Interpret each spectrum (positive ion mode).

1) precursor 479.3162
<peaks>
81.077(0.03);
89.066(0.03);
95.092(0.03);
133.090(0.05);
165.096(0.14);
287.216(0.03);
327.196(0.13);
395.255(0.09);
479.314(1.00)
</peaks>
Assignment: Tentative composition C29H44NaO4+. This scan alone may not settle the call. Elutes at 7.6 min.

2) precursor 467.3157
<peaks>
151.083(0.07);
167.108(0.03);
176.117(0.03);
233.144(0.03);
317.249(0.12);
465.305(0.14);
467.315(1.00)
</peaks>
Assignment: Tentative composition C28H44NaO4+. This scan alone may not settle the call. Elutes at 7.3 min.

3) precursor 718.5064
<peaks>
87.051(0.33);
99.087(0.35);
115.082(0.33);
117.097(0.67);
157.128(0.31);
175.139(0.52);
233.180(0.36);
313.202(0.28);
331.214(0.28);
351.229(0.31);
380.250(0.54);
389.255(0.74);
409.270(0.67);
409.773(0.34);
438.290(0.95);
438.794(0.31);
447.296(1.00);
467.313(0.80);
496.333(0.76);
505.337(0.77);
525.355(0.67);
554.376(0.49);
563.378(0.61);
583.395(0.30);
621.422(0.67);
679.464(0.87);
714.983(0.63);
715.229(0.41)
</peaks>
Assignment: Formula candidates: C38H73NO9P+, score 0.17. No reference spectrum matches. Elutes at 11.7 min.

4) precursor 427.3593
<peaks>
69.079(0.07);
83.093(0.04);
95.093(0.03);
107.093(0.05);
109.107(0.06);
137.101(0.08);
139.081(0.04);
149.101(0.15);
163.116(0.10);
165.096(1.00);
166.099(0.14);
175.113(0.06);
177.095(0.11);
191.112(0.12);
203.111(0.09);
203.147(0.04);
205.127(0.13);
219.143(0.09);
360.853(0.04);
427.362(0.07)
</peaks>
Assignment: Tentative composition C29H47O2+. This scan alone may not settle the call. Much of the strong signal is not assigned to this ion. Elutes at 8.3 min.

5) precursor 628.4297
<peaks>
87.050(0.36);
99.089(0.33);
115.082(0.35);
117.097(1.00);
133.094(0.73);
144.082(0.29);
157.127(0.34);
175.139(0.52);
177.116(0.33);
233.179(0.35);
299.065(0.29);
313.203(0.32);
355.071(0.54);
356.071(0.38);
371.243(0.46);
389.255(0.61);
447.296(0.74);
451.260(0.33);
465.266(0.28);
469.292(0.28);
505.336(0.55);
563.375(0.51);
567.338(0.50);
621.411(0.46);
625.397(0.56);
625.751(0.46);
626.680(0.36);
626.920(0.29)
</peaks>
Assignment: Reads as siloxane background ion. This scan alone may not settle the call. Elutes at 9.0 min.

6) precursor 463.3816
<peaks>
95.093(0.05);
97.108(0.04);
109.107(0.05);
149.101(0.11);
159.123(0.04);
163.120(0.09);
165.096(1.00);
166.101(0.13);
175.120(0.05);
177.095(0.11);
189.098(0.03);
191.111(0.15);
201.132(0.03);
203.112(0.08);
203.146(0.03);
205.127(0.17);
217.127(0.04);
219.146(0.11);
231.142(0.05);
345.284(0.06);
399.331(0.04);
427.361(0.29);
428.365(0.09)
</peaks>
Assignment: Tentative composition C29H51O4+. Another ion of the same compound would help confirm this. Much of the strong signal is not assigned to this ion. Elutes at 8.3 min.

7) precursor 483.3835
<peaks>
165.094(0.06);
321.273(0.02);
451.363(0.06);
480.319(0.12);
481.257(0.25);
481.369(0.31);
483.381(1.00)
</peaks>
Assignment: Tentative composition C30H52NaO3+. This scan alone may not settle the call. Elutes at 8.1 min.

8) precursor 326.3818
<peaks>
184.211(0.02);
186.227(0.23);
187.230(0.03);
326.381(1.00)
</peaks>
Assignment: The ion is C22H48N+. This scan alone may not settle the call. Elutes at 7.4 min.

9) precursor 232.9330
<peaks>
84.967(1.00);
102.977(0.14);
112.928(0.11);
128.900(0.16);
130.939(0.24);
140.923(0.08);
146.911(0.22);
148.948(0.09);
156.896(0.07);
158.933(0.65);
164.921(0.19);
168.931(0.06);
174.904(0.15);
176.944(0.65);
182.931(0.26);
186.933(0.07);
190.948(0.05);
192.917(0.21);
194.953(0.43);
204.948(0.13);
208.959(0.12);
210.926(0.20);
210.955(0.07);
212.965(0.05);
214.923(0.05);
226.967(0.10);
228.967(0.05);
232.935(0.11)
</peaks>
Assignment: Reads as inorganic or metal-containing ion. Elutes at 12.5 min.

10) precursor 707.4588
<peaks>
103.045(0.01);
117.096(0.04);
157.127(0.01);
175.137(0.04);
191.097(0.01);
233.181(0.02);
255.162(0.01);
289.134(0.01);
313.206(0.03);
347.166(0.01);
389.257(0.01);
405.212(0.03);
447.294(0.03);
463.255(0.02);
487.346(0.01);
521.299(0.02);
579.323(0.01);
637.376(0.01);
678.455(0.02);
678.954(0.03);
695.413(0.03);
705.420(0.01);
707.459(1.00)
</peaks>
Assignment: Tentative composition C34H68NaO13+. This scan alone may not settle the call. Elutes at 8.2 min.

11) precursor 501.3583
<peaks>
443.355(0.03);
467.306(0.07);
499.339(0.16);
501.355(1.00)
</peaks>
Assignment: Tentative composition C29H50NaO5+. Elutes at 7.4 min.

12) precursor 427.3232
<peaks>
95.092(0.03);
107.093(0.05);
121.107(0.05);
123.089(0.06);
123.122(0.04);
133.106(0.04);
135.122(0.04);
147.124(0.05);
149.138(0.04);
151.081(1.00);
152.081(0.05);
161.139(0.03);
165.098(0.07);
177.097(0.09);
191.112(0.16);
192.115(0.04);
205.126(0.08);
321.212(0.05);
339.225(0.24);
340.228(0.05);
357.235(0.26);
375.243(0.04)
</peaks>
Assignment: Ion C28H43O3+, likely [M+H]+ of C28H42O3; structure open. Much of the strong signal is not assigned to this ion. Elutes at 7.2 min.

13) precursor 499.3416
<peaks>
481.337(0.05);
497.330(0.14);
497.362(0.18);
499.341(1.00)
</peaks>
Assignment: Ion C29H48NaO5+, likely [M+Na]+ of C29H48O5; structure open. Elutes at 8.1 min.

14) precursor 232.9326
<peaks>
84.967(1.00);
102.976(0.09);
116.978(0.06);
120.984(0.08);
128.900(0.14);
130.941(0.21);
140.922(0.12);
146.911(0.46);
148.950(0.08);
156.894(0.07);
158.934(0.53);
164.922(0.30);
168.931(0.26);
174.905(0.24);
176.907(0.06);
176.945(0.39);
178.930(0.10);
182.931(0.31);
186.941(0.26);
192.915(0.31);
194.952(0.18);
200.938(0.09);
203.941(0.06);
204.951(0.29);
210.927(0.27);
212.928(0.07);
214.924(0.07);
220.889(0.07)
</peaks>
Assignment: Reads as inorganic or metal-containing ion. Elutes at 12.4 min.

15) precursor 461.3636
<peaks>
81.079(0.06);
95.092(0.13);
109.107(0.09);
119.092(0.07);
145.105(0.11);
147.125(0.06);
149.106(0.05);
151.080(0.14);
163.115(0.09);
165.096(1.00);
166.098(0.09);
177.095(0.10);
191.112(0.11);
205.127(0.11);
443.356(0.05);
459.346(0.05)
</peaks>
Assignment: The ion is C29H49O4+. This scan alone may not settle the call. Much of the strong signal is not assigned to this ion. Elutes at 7.4 min.

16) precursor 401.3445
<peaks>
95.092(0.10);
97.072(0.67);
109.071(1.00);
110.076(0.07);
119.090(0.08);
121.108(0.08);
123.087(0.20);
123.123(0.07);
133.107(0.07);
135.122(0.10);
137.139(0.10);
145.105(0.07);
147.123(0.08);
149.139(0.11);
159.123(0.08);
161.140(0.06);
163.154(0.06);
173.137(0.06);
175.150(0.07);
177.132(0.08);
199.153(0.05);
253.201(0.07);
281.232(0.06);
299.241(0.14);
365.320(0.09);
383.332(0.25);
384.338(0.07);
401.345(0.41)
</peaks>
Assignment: Ion C27H45O2+, likely [M+H]+ of C27H44O2; structure open. Much of the strong signal is not assigned to this ion. Elutes at 8.2 min.

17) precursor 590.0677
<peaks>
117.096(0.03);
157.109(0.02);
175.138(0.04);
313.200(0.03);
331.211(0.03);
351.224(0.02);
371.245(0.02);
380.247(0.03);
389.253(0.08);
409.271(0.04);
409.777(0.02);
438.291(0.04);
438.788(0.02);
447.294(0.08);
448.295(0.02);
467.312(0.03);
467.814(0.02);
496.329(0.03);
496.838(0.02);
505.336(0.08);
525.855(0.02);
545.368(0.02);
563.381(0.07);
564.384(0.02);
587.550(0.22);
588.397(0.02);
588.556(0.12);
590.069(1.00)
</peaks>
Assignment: Reads as inorganic or metal-containing ion. This scan alone may not settle the call. Elutes at 10.1 min.

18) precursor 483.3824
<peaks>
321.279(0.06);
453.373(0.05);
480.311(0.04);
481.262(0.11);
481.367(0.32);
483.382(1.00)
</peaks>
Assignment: Tentative composition C30H52NaO3+. This scan alone may not settle the call. Elutes at 8.2 min.

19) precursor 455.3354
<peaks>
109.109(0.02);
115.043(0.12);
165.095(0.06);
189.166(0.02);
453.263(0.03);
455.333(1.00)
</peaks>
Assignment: Tentative composition C24H48NaO6+. This scan alone may not settle the call. Elutes at 7.3 min.

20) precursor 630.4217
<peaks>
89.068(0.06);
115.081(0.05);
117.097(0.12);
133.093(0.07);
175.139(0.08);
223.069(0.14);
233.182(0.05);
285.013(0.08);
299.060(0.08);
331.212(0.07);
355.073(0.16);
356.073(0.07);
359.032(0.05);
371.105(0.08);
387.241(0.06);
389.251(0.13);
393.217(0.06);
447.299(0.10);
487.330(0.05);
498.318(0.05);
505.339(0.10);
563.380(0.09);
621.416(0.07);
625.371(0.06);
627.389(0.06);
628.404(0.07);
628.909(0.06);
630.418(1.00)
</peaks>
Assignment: Reads as siloxane background ion. This scan alone may not settle the call. Elutes at 9.0 min.

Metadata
Source: Mus musculus
Acquired on: impact
Preparation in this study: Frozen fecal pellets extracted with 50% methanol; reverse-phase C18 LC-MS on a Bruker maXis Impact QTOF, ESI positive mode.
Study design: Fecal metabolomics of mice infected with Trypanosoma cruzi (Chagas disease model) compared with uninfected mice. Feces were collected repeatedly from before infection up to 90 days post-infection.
Treatment: Trypanosoma cruzi infection (CL+Luc)
Time: day 0 post-infection
Material: feces
Method: LC-MS C18 positive ESI, maXis Impact
Health: Chagas disease (infected)
Extract: 50% methanol
Latitude and longitude as deposited: 32.84 N, 117.26 W
Infection phase: pre
